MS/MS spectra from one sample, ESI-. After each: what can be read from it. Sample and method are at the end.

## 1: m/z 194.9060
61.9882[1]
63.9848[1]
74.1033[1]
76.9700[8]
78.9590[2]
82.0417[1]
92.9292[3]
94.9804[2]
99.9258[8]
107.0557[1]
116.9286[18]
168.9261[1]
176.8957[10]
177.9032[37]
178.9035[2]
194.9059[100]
Likely inorganic or metal-containing ion. RT 520 s. CE 57.

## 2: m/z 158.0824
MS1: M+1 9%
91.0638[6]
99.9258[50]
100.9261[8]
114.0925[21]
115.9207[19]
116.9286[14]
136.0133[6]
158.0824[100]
Likely inorganic or metal-containing ion. RT 520 s. CE 57.

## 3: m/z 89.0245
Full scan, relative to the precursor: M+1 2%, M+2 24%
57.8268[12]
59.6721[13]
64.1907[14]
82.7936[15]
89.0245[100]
Ion formula probably C3H5O3-. A better scan would help confirm this. RT 521 s. CE 57.

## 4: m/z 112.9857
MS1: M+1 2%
68.5549[2]
68.9958[100] CF3- (CO2 lost)
71.9785[2]
74.6408[2]
112.9855[5] C2F3O2- precursor
Tentatively Trifluoroacetic acid, O=C(O)C(F)(F)F or a related isomer (C2HF3O2, [M-H]-). RT 524 s. CE 57.
Structure candidates for C2HF3O2 [M-H]-, most likely first: Trifluoroacetic acid, O=C(O)C(F)(F)F, p=0.49; other, p=0.51

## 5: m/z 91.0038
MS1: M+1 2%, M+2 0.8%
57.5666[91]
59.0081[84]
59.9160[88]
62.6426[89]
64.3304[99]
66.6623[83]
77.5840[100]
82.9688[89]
Ion formula probably C2H3O4-. Some main peaks are unassigned, so the spectrum may be mixed. RT 527 s. CE 57.

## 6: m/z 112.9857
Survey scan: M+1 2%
68.9958[100] CF3- (CO2 lost)
72.1764[2]
107.7644[2]
112.9852[4] C2F3O2- precursor
[M-H]- of C2HF3O2, probably Trifluoroacetic acid, O=C(O)C(F)(F)F. A better scan would help confirm this. RT 529 s. CE 57.
Structure candidates for C2HF3O2 [M-H]-, most likely first: Trifluoroacetic acid, O=C(O)C(F)(F)F, p=0.72; other, p=0.28

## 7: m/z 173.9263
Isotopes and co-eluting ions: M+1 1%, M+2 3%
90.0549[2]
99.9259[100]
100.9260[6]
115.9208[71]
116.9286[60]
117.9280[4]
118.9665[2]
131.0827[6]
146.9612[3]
Likely metal adduct ion. RT 529 s. CE 57.

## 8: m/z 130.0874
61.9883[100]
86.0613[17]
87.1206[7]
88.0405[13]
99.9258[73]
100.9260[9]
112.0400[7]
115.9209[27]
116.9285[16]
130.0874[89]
Ion formula probably C6H12NO2-. Some main peaks are unassigned, so the spectrum may be mixed. The spectrum may be mixed. RT 531 s. CE 57.

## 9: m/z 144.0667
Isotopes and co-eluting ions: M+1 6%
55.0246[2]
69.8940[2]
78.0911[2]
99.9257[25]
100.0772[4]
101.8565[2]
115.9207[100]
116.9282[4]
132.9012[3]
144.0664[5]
Ion formula probably C6H10NO3-. A better scan would help confirm this. Some main peaks are unassigned, so the spectrum may be mixed. RT 531 s. CE 57.

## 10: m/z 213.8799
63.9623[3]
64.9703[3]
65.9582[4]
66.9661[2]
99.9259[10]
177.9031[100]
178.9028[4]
Likely inorganic or metal-containing ion. RT 533 s. CE 57.

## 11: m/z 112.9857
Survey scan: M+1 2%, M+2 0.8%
68.9958[100] CF3- (CO2 lost)
103.6208[2]
112.9853[4] C2F3O2- precursor
Tentatively Trifluoroacetic acid, O=C(O)C(F)(F)F (C2HF3O2, [M-H]-). A better scan would help confirm this. RT 534 s. CE 57.
Structure candidates for C2HF3O2 [M-H]-, most likely first: Trifluoroacetic acid, O=C(O)C(F)(F)F, p=0.52; 2,2-difluoro-2-hydroxyacetyl fluoride, O=C(F)C(O)(F)F, p=0.06; 3,3,4-trifluorodioxetane, FC1OOC1(F)F, p=0.03; other, p=0.39

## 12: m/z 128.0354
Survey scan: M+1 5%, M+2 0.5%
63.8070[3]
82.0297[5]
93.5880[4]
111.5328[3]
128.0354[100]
Ion formula C5H6NO3-; adduct and structure open. A better scan would help confirm this. RT 534 s. CE 57.

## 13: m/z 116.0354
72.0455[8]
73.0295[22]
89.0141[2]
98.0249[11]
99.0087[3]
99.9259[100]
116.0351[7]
Ion formula C4H6NO3-; adduct and structure open. Some main peaks are unassigned, so the spectrum may be mixed. The spectrum may be mixed. RT 534 s. CE 57.

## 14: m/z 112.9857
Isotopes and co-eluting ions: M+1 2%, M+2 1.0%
68.9958[100] CF3- (CO2 lost)
91.0138[2]
112.9854[2] C2F3O2- precursor
Tentatively Trifluoroacetic acid, O=C(O)C(F)(F)F (C2HF3O2, [M-H]-). RT 539 s. CE 57.
Structure candidates for C2HF3O2 [M-H]-, most likely first: Trifluoroacetic acid, O=C(O)C(F)(F)F, p=0.63; 2,2-difluoro-2-hydroxyacetyl fluoride, O=C(F)C(O)(F)F, p=0.07; 3,3,4-trifluorodioxetane, FC1OOC1(F)F, p=0.04; other, p=0.26

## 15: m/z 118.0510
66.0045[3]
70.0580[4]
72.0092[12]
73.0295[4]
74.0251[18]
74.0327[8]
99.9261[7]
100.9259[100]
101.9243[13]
No confident match or formula. The spectrum may be mixed. RT 540 s. CE 57.

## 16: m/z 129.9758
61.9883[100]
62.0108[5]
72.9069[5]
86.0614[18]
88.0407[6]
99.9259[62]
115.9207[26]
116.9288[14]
Unassigned. The spectrum may be mixed. RT 541 s. CE 57.

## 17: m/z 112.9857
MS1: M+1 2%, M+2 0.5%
68.9958[100] CF3- (CO2 lost)
86.9720[3]
87.7961[2]
112.9855[6] C2F3O2- precursor
[M-H]- of C2HF3O2, probably Trifluoroacetic acid, O=C(O)C(F)(F)F. A better scan would help confirm this. RT 543 s. CE 57.
Structure candidates for C2HF3O2 [M-H]-, most likely first: Trifluoroacetic acid, O=C(O)C(F)(F)F, p=0.76; other, p=0.24

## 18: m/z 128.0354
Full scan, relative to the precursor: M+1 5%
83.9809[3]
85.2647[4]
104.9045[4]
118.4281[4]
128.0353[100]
Ion formula probably C5H6NO3-. RT 544 s. CE 57.

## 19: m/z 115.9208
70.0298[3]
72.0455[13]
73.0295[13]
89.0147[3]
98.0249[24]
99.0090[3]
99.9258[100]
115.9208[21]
No confident match or formula. RT 544 s. CE 57.

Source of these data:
Source given for the study: Eggerthella lenta
Acquired on: Thermo Q Exactive HF hybrid Orbitrap
Run details: sample: R_c_TP3i_2; material: Bacterial culture supernatant; chromatography: HILIC; ACQUITY UPLC BEH Amide (150 x 2.1mm,1.7um); strain: c; arg group: R; time point: TP3
Title: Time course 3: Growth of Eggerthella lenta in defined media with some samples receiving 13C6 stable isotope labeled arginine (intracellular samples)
